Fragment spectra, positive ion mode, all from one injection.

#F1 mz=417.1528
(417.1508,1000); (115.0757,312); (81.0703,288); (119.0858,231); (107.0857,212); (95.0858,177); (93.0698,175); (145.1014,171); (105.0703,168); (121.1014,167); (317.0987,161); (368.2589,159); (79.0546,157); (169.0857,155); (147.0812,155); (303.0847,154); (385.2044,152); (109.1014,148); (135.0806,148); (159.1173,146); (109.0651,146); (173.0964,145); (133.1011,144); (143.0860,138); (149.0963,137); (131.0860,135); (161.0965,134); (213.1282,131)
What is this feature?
Ion formula probably C20H26NaO8+. Estimated probability 0.81. Retention 582 s.
Peak formulas, by exact mass: m/z 417.1508 C20H26NaO8+ (precursor); m/z 303.0847 C14H16NaO6+; m/z 213.1282 C15H17O+; m/z 173.0964 C12H13O+; m/z 169.0857 C9H13O3+; m/z 161.0965 C11H13O+; m/z 159.1173 C12H15+; m/z 149.0963 C10H13O+; m/z 147.0812 C10H11O+; m/z 145.1014 C11H13+; m/z 143.0860 C11H11+; m/z 135.0806 C9H11O+; m/z 133.1011 C10H13+; m/z 131.0860 C10H11+; m/z 121.1014 C9H13+; m/z 119.0858 C9H11+; m/z 115.0757 C6H11O2+; m/z 109.1014 C8H13+; m/z 109.0651 C7H9O+; m/z 107.0857 C8H11+; m/z 105.0703 C8H9+; m/z 95.0858 C7H11+; m/z 93.0698 C7H9+; m/z 81.0703 C6H9+; m/z 79.0546 C6H7+

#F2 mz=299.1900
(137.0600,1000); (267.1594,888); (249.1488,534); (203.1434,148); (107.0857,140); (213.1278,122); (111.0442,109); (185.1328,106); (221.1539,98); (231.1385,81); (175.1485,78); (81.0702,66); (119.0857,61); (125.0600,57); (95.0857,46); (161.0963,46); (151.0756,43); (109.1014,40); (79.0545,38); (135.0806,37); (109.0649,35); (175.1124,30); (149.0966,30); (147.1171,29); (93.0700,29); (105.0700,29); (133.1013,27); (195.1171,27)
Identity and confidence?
By mass alone: 119.0857 C9H11+, 107.0857 C8H11+, 81.0702 C6H9+. Retention 554 s.

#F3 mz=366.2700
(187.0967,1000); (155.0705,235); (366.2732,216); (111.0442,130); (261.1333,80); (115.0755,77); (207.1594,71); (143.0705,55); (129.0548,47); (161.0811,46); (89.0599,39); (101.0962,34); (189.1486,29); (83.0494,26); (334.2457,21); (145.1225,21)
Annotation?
By mass alone: 155.0705 C8H11O3+, 143.0705 C7H11O3+, 115.0755 C6H11O2+, 111.0442 C6H7O2+. Retention 556 s.

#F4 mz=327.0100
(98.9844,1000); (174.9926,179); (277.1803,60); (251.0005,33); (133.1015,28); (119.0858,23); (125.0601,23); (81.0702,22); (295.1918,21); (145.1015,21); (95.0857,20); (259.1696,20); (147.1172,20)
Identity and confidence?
Ion formula probably C9H19Cl3O4P+. Estimated probability 0.82. Retention 560 s.

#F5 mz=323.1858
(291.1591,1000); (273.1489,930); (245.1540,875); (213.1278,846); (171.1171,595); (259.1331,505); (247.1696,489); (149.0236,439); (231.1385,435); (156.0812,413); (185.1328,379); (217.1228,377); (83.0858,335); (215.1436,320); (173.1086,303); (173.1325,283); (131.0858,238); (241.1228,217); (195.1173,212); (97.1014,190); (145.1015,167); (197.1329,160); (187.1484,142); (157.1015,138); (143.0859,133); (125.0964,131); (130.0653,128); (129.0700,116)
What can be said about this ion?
Likely formula C18H26O5 ([M+H]+, ion C18H27O5+). Estimated probability 0.83. Retention 553 s.
Peak formulas, by exact mass: m/z 291.1591 C17H23O4+ (CH4O lost); m/z 273.1489 C17H21O3+ (CH6O2 lost); m/z 259.1331 C16H19O3+ (C2H8O2 lost); m/z 247.1696 C16H23O2+ (C2H4O3 lost); m/z 245.1540 C16H21O2+ (C2H6O3 lost); m/z 241.1228 C16H17O2+ (C2H10O3 lost); m/z 231.1385 C15H19O2+ (C3H8O3 lost); m/z 217.1228 C14H17O2+; m/z 215.1436 C15H19O+; m/z 213.1278 C15H17O+; m/z 197.1329 C15H17+; m/z 195.1173 C15H15+; m/z 187.1484 C14H19+; m/z 185.1328 C14H17+; m/z 173.1325 C13H17+; m/z 171.1171 C13H15+; m/z 157.1015 C12H13+; m/z 149.0236 C8H5O3+; m/z 145.1015 C11H13+; m/z 143.0859 C11H11+; m/z 131.0858 C10H11+; m/z 129.0700 C10H9+; m/z 125.0964 C8H13O+; m/z 97.1014 C7H13+; m/z 83.0858 C6H11+

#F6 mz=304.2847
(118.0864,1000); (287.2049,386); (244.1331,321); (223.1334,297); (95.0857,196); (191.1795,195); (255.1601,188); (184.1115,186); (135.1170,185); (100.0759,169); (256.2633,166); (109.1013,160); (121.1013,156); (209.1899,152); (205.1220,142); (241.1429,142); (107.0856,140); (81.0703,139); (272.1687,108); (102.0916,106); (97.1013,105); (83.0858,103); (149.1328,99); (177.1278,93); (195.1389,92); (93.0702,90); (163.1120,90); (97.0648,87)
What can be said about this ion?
Ion formula probably C17H38NO3+. A better scan would help confirm this. Estimated probability 0.87. Retention 563 s.
Peak formulas, by exact mass: m/z 256.2633 C16H34NO+ (CH4O2 lost); m/z 209.1899 C14H25O+ (C3H13NO2 lost); m/z 191.1795 C14H23+; m/z 149.1328 C11H17+; m/z 135.1170 C10H15+; m/z 121.1013 C9H13+; m/z 118.0864 C5H12NO2+; m/z 109.1013 C8H13+; m/z 107.0856 C8H11+; m/z 102.0916 C5H12NO+; m/z 100.0759 C5H10NO+; m/z 97.1013 C7H13+; m/z 97.0648 C6H9O+; m/z 95.0857 C7H11+; m/z 93.0702 C7H9+; m/z 83.0858 C6H11+; m/z 81.0703 C6H9+

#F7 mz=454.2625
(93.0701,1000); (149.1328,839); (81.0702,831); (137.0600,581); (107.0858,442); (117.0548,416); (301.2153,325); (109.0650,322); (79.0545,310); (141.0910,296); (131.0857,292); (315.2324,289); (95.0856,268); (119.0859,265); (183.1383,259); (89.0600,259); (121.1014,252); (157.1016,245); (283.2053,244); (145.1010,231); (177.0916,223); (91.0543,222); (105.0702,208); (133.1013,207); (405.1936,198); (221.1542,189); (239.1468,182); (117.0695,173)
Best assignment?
Ion formula probably C24H40NO5S+. Estimated probability 0.51. Retention 564 s.
Peak formulas, by exact mass: m/z 315.2324 C21H31O2+; m/z 283.2053 C20H27O+; m/z 239.1468 C14H23OS+; m/z 221.1542 C14H21O2+; m/z 183.1383 C11H19O2+; m/z 177.0916 C11H13O2+; m/z 157.1016 C12H13+; m/z 149.1328 C11H17+; m/z 145.1010 C11H13+; m/z 141.0910 C8H13O2+; m/z 137.0600 C8H9O2+; m/z 133.1013 C10H13+; m/z 131.0857 C10H11+; m/z 121.1014 C9H13+; m/z 119.0859 C9H11+; m/z 117.0695 C9H9+; m/z 117.0548 C5H9O3+; m/z 109.0650 C7H9O+; m/z 107.0858 C8H11+; m/z 105.0702 C8H9+; m/z 95.0856 C7H11+; m/z 93.0701 C7H9+; m/z 91.0543 C7H7+; m/z 81.0702 C6H9+; m/z 79.0545 C6H7+

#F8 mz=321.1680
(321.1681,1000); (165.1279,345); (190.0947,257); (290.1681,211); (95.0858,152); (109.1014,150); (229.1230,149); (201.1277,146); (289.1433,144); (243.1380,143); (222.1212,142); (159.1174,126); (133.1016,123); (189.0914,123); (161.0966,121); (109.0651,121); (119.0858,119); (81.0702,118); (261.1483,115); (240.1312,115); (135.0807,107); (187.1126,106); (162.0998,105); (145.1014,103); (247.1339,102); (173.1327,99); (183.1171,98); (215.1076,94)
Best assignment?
Ion formula probably C16H26NaO5+. A better scan would help confirm this. Estimated probability 0.70. Retention 555 s.
Peak formulas, by exact mass: m/z 321.1681 C16H26NaO5+ (precursor); m/z 261.1483 C16H21O3+ (H5NaO2 lost); m/z 247.1339 C15H19O3+ (CH7NaO2 lost); m/z 243.1380 C16H19O2+ (H7NaO3 lost); m/z 229.1230 C15H17O2+ (CH9NaO3 lost); m/z 215.1076 C14H15O2+; m/z 201.1277 C14H17O+; m/z 187.1126 C13H15O+; m/z 183.1171 C14H15+; m/z 173.1327 C13H17+; m/z 165.1279 C11H17O+; m/z 161.0966 C11H13O+; m/z 159.1174 C12H15+; m/z 145.1014 C11H13+; m/z 135.0807 C9H11O+; m/z 133.1016 C10H13+; m/z 119.0858 C9H11+; m/z 109.1014 C8H13+; m/z 109.0651 C7H9O+; m/z 95.0858 C7H11+; m/z 81.0702 C6H9+

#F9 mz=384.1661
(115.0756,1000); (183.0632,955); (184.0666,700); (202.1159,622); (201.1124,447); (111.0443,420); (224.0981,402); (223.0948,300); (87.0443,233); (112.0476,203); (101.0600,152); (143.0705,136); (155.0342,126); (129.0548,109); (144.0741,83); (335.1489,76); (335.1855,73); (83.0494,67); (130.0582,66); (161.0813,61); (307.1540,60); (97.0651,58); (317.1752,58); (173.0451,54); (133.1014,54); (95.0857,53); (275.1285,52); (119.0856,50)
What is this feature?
By mass alone: 173.0451 C7H9O5+, 161.0813 C7H13O4+, 155.0342 C7H7O4+, 143.0705 C7H11O3+, 133.1014 C10H13+, 129.0548 C6H9O3+, 115.0756 C6H11O2+, 111.0443 C6H7O2+, 101.0600 C5H9O2+, 97.0651 C6H9O+, 95.0857 C7H11+, 87.0443 C4H7O2+, 83.0494 C5H7O+. Retention 549 s.

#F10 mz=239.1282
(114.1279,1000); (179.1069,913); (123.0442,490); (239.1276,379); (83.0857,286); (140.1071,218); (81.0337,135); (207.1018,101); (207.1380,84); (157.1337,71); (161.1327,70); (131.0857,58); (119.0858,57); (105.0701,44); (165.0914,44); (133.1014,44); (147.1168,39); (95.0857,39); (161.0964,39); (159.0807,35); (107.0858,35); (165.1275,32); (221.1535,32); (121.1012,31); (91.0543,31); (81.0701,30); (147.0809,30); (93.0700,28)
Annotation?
Likely formula C13H18O4 ([M+H]+, ion C13H19O4+). Estimated probability 0.94. Retention 567 s.
Peak formulas, by exact mass: m/z 239.1276 C13H19O4+ (precursor); m/z 207.1018 C12H15O3+ (CH4O lost); m/z 179.1069 C11H15O2+ (C2H4O2 lost); m/z 165.0914 C10H13O2+ (C3H6O2 lost); m/z 161.1327 C12H17+ (CH2O4 lost); m/z 133.1014 C10H13+; m/z 131.0857 C10H11+; m/z 123.0442 C7H7O2+; m/z 119.0858 C9H11+; m/z 105.0701 C8H9+; m/z 83.0857 C6H11+; m/z 81.0337 C5H5O+

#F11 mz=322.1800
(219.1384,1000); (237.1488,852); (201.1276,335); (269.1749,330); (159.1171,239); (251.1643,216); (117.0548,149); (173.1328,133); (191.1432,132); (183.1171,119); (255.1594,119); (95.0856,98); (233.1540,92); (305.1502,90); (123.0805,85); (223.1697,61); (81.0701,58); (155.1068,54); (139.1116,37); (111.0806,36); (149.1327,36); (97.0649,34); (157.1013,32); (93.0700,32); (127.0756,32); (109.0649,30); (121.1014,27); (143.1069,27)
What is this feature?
By mass alone: 173.1328 C13H17+, 159.1171 C12H15+, 155.1068 C9H15O2+, 123.0805 C8H11O+, 117.0548 C5H9O3+, 95.0856 C7H11+, 81.0701 C6H9+. Retention 572 s.

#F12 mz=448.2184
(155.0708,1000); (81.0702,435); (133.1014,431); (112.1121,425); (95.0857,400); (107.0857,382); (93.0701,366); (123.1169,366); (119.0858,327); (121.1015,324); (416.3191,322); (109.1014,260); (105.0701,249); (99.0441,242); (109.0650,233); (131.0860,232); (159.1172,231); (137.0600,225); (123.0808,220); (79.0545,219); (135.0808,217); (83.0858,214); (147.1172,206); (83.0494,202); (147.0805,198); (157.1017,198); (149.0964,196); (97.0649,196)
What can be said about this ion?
Ion formula probably C20H34NO10+. Estimated probability 0.83. Retention 579 s.
Peak formulas, by exact mass: m/z 159.1172 C12H15+; m/z 157.1017 C12H13+; m/z 155.0708 C8H11O3+; m/z 149.0964 C10H13O+; m/z 147.1172 C11H15+; m/z 147.0805 C10H11O+; m/z 137.0600 C8H9O2+; m/z 135.0808 C9H11O+; m/z 133.1014 C10H13+; m/z 131.0860 C10H11+; m/z 123.1169 C9H15+; m/z 123.0808 C8H11O+; m/z 121.1015 C9H13+; m/z 119.0858 C9H11+; m/z 109.1014 C8H13+; m/z 109.0650 C7H9O+; m/z 107.0857 C8H11+; m/z 105.0701 C8H9+; m/z 99.0441 C5H7O2+; m/z 97.0649 C6H9O+; m/z 95.0857 C7H11+; m/z 93.0701 C7H9+; m/z 83.0858 C6H11+; m/z 83.0494 C5H7O+; m/z 81.0702 C6H9+; m/z 79.0545 C6H7+

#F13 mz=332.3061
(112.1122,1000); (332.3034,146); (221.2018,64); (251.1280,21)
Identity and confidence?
Ion formula probably C21H38N3+. Estimated probability 0.81. Retention 564 s.
Peak formulas, by exact mass: m/z 332.3034 C21H38N3+ (precursor); m/z 221.2018 C14H25N2+; m/z 112.1122 C7H14N+

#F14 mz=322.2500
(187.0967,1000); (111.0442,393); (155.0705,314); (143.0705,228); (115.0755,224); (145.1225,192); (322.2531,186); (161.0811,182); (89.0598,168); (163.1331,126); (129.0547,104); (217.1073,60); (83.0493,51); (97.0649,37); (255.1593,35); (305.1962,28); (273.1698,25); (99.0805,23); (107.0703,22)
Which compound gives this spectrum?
By mass alone: 145.1225 C8H17O2+, 115.0755 C6H11O2+, 111.0442 C6H7O2+, 89.0598 C4H9O2+, 83.0493 C5H7O+. Retention 560 s.

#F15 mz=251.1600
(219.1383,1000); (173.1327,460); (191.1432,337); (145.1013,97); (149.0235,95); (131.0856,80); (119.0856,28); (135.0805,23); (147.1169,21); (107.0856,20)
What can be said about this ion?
No confident match or formula. Retention 575 s.

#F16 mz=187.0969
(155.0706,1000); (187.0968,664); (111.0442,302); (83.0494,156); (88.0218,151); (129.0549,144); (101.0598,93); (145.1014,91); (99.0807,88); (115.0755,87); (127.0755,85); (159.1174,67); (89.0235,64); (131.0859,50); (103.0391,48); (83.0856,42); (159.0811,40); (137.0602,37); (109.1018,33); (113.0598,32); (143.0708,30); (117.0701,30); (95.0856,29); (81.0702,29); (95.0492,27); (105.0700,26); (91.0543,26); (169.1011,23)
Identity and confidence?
Likely formula C9H14O4 ([M+H]+, ion C9H15O4+). Estimated probability 0.73. Retention 560 s.
Peak formulas, by exact mass: m/z 187.0968 C9H15O4+ (precursor); m/z 155.0706 C8H11O3+ (CH4O lost); m/z 129.0549 C6H9O3+ (C3H6O lost); m/z 127.0755 C7H11O2+ (C2H4O2 lost); m/z 115.0755 C6H11O2+ (C3H4O2 lost); m/z 111.0442 C6H7O2+ (C3H8O2 lost); m/z 103.0391 C4H7O3+ (C5H8O lost); m/z 101.0598 C5H9O2+ (C4H6O2 lost); m/z 99.0807 C6H11O+ (C3H4O3 lost); m/z 83.0856 C6H11+; m/z 83.0494 C5H7O+

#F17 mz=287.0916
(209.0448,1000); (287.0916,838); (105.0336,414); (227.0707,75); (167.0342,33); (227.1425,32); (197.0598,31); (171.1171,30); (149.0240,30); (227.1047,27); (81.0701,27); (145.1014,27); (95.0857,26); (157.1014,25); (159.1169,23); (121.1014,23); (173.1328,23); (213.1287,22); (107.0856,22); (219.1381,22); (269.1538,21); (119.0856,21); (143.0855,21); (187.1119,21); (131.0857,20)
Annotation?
[M+H]+ of C16H14O5; a weak lead is methyl 2-(4-benzoyl-3-hydroxyphenoxy)acetate, COC(=O)COc1ccc(C(=O)c2ccccc2)c(O)c1 or something close to it. Estimated probability 0.51. Retention 581 s.
Peak formulas, by exact mass: m/z 287.0916 C16H15O5+ (precursor); m/z 227.0707 C14H11O3+ (C2H4O2 lost); m/z 209.0448 C10H9O5+ (C6H6 lost); m/z 105.0336 C7H5O+
Possible structures for C16H14O5 [M+H]+ (probability): methyl 2-(4-benzoyl-3-hydroxyphenoxy)acetate, COC(=O)COc1ccc(C(=O)c2ccccc2)c(O)c1 (35%); something else (65%)

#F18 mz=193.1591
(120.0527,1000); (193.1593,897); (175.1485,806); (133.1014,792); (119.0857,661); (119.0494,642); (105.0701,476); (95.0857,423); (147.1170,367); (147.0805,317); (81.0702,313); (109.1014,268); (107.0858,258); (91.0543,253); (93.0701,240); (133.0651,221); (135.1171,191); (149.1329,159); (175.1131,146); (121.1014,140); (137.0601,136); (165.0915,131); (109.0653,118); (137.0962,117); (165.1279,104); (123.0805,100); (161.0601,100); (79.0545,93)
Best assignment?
Ion formula C13H21O+; adduct and structure open. Possibly formed in the source. Estimated probability 1.00. Retention 560 s.
Peak formulas, by exact mass: m/z 193.1593 C13H21O+ (precursor); m/z 175.1485 C13H19+ (H2O lost); m/z 165.1279 C11H17O+ (C2H4 lost); m/z 149.1329 C11H17+ (C2H4O lost); m/z 147.1170 C11H15+ (C2H6O lost); m/z 137.0962 C9H13O+ (C4H8 lost); m/z 135.1171 C10H15+ (C3H6O lost); m/z 133.1014 C10H13+ (C3H8O lost); m/z 123.0805 C8H11O+ (C5H10 lost); m/z 121.1014 C9H13+ (C4H8O lost); m/z 119.0857 C9H11+ (C4H10O lost); m/z 109.1014 C8H13+ (C5H8O lost); m/z 109.0653 C7H9O+ (C6H12 lost); m/z 107.0858 C8H11+ (C5H10O lost); m/z 105.0701 C8H9+ (C5H12O lost); m/z 95.0857 C7H11+ (C6H10O lost); m/z 93.0701 C7H9+; m/z 91.0543 C7H7+; m/z 81.0702 C6H9+; m/z 79.0545 C6H7+

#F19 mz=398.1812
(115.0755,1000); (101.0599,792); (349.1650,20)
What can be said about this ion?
Ranked ion formulas (unconfirmed): C19H28NO8+, score 0.89. Assuming C19H28NO8+: fragment formulas: 115.0755 C6H11O2+, 101.0599 C5H9O2+. Retention 567 s.

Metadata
Source given for the study: environmental samples
Acquired on: Q Exactive
Setting: coral reef, Moorea
Material: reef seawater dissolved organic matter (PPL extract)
Extract: solid-phase extraction (PPL)
Dataset: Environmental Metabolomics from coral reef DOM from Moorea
